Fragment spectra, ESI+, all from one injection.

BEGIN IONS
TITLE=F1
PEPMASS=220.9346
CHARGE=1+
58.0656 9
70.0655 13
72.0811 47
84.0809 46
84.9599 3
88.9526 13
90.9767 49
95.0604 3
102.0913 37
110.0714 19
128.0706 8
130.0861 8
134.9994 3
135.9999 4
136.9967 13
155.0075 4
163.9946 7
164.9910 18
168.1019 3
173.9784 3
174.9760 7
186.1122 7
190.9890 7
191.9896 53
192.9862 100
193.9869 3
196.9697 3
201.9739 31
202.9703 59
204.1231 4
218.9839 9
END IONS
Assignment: No annotation. Eluted at 13 s.

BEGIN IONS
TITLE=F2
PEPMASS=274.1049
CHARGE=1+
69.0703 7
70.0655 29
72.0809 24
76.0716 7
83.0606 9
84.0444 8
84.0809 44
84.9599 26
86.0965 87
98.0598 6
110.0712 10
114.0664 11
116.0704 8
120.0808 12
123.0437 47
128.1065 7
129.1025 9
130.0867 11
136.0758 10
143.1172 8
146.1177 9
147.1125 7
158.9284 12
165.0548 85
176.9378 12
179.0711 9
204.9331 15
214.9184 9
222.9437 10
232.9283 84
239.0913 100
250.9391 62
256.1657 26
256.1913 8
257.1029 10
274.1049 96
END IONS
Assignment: Tentative composition C13H17NNaO4+. Eluted at 124 s.
Chance of each structure for C13H17NO4 [M+Na]+: 3-(3,4-dihydroxyphenyl)-1-morpholin-4-ylpropan-1-one, O=C(CCc1ccc(O)c(O)c1)N1CCOCC1 28%; CCOC(=O)C(Cc1ccc(O)cc1)NC(C)=O 5%; something else 67%

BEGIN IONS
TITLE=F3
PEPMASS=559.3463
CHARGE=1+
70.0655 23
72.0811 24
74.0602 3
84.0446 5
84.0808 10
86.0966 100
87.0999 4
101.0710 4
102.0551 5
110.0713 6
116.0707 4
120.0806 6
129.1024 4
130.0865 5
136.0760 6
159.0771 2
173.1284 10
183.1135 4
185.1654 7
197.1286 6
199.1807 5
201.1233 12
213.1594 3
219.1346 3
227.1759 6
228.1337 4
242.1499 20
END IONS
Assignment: Composition C25H47N6O8+; not identified further. Class: Carboxylic acids and derivatives. A better scan would help confirm this. Eluted at 171 s.

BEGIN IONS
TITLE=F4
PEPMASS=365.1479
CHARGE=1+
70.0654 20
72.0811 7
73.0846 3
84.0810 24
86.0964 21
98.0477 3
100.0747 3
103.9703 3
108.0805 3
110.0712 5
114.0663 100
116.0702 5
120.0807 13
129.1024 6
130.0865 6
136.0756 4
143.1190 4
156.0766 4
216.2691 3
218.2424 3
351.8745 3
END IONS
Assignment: Tentative composition C16H21N4O6+. Eluted at 51 s.

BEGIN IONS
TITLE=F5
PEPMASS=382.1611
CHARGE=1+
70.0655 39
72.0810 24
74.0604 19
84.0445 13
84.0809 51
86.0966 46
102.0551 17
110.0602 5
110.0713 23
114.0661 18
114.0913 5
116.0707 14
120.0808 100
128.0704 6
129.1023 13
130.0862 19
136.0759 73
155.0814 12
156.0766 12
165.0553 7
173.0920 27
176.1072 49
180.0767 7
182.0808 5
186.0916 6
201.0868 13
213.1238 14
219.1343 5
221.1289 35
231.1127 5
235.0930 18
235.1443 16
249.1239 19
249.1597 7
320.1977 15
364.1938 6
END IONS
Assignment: [M+H]+ of C17H23N3O7; a weak lead is Ala-Glu-Tyr, CC(N)C(=O)NC(CCC(=O)O)C(=O)NC(Cc1ccc(O)cc1)C(=O)O or something close to it. Eluted at 36 s.
Chance of each structure for C17H23N3O7 [M+H]+: Ala-Glu-Tyr, CC(N)C(=O)NC(CCC(=O)O)C(=O)NC(Cc1ccc(O)cc1)C(=O)O 11%; something else 89%

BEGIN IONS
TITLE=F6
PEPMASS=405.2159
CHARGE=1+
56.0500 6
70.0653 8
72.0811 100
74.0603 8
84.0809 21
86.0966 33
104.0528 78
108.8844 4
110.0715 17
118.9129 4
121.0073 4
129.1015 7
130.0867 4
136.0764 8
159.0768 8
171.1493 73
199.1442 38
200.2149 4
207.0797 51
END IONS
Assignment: Tentative composition C17H33N4O5S+. Eluted at 69 s.
Chance of each structure for C17H32N4O5S [M+H]+: CSCCC(NC(=O)C(NC(=O)C(N)C(C)C)C(C)C)C(=O)NCC(=O)O (in silico) 11%; something else 89%

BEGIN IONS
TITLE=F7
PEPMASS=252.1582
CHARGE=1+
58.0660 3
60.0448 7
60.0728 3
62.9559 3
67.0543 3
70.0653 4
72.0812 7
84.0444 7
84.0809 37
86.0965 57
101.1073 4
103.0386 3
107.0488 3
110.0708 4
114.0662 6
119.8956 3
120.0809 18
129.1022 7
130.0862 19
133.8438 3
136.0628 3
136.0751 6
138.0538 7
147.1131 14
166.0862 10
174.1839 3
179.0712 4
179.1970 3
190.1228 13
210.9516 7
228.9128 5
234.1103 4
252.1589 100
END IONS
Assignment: Tentative composition C14H22NO3+. A better scan would help confirm this. Eluted at 60 s.

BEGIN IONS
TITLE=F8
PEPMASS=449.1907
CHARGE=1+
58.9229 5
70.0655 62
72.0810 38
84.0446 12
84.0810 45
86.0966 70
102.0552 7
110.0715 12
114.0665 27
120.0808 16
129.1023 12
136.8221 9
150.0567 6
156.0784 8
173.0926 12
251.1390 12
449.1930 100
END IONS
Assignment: Small ions: 86.0966 C5H12N+, 84.0810 C5H10N+, 70.0655 C4H8N+. Commonly read as 86.0966 (leucine or isoleucine immonium), 84.0810 (lysine or pipecolate immonium), 70.0655 (proline immonium), though other structures fit. Eluted at 122 s.

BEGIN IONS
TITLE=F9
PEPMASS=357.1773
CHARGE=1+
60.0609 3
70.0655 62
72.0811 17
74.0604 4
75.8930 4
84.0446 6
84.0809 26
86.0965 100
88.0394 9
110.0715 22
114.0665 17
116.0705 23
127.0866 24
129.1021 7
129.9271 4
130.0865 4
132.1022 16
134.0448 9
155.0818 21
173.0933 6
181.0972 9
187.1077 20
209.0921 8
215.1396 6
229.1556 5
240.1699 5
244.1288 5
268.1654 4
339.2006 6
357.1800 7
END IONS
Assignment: Tentative composition C15H25N4O6+. Another ion of the same compound would help confirm this. Eluted at 65 s.

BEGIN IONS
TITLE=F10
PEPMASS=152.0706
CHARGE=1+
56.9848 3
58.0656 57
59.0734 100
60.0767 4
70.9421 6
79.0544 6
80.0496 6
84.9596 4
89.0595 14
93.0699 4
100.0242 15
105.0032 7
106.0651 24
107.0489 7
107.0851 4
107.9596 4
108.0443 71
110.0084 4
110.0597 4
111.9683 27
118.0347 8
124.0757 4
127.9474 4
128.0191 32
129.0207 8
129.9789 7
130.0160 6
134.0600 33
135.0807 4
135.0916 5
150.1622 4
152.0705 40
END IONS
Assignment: Composition C8H10NO2+; not identified further. Eluted at 71 s.

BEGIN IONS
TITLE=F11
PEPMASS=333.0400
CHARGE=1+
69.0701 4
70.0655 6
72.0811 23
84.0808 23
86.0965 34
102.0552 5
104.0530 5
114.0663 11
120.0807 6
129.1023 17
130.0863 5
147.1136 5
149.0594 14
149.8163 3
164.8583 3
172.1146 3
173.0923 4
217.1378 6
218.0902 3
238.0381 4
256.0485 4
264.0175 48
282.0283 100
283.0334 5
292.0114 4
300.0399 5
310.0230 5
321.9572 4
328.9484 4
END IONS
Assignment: Formula candidates: C11H13N2O8S+ (85% of fragment height). Small ions: 86.0965 C5H12N+, 84.0808 C5H10N+, 72.0811 C4H10N+. Commonly read as 86.0965 (leucine or isoleucine immonium), 84.0808 (lysine or pipecolate immonium), though other structures fit. Eluted at 88 s.

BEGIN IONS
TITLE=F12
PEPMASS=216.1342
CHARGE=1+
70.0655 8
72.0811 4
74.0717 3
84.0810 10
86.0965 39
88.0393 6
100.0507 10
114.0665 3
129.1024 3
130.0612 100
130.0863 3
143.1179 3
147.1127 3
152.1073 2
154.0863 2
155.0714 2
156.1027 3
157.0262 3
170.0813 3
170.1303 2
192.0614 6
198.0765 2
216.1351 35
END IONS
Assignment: Tentative composition C9H18N3O3+. Another ion of the same compound would help confirm this. Eluted at 61 s.

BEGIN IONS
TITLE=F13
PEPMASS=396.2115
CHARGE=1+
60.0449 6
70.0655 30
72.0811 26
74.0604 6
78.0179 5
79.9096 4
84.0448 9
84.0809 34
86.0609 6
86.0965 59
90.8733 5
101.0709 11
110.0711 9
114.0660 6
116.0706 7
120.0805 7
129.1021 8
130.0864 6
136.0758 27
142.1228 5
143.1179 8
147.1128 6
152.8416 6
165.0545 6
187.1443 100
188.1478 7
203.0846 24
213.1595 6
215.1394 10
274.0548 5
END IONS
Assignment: Ion C19H30N3O6+, likely [M+H]+ of C19H29N3O6; structure open. Eluted at 114 s.
Chance of each structure for C19H29N3O6 [M+H]+: Leu-Thr-Tyr, CC(C)CC(N)C(=O)NC(C(=O)NC(Cc1ccc(O)cc1)C(=O)O)C(C)O 8%; Thr-Leu-Tyr, CC(C)CC(NC(=O)C(N)C(C)O)C(=O)NC(Cc1ccc(O)cc1)C(=O)O 3%; something else 89%

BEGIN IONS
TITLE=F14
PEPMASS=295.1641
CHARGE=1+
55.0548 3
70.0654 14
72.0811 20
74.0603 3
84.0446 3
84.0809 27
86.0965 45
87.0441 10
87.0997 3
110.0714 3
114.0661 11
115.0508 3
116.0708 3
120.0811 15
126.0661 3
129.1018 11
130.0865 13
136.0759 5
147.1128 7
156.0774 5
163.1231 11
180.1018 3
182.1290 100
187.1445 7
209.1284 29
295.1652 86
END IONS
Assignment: Tentative composition C15H23N2O4+. A better scan would help confirm this. Eluted at 142 s.

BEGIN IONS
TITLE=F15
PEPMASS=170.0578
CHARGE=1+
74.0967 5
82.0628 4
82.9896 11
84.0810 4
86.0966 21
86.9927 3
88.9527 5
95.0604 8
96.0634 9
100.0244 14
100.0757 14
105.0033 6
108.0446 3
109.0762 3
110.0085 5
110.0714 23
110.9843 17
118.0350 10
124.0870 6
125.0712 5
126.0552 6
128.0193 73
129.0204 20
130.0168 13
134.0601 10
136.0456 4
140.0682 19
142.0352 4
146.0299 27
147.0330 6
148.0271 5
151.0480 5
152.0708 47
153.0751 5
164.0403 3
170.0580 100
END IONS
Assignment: Tentative composition C6H13KNO2+. Another ion of the same compound would help confirm this. Eluted at 16 s.

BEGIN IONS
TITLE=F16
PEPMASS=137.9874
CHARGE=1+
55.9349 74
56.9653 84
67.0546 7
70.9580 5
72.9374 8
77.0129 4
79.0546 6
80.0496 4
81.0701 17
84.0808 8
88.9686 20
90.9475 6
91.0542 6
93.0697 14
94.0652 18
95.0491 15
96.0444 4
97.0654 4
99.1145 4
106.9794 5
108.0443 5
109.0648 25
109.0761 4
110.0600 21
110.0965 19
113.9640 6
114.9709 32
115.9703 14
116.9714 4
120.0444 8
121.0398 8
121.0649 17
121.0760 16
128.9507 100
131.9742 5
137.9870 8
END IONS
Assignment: Likely inorganic or metal-containing ion. Eluted at 37 s.
